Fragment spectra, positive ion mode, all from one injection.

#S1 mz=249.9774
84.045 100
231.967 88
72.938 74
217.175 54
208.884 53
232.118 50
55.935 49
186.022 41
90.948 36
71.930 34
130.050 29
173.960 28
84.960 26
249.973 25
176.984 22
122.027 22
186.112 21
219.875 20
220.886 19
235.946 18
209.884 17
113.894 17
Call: Likely inorganic or metal-containing ion. The spectrum may be mixed. Observed at 2.2 min. CE 40.

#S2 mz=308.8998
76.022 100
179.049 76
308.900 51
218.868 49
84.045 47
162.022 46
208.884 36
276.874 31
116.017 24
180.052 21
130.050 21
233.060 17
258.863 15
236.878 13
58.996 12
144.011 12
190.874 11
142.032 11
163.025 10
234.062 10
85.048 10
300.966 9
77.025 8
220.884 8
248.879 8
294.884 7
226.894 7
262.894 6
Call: Mass differences fit CH4O to 276.874. Small ions: 84.045 C4H6NO+. The spectrum may be mixed. Observed at 2.2 min. CE 40.

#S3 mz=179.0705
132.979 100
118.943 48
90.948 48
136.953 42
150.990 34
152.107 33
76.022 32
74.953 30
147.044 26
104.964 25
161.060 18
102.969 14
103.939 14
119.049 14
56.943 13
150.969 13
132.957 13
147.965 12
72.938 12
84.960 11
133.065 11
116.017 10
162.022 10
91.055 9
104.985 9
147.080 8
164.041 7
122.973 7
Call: Small ions: 91.055 C7H7+. The spectrum may be mixed. Observed at 2.2 min. CE 40.

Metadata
Species: Triticum aestivum
Mass spectrometer: Thermo Q Exactive HF-X Orbitrap
Run details: extract: 80% methanol; material: grain; method: positive polarity, C18; strain: Zhengmai 7698; cultivar: ZM7698; sample source: wheat grains
Study: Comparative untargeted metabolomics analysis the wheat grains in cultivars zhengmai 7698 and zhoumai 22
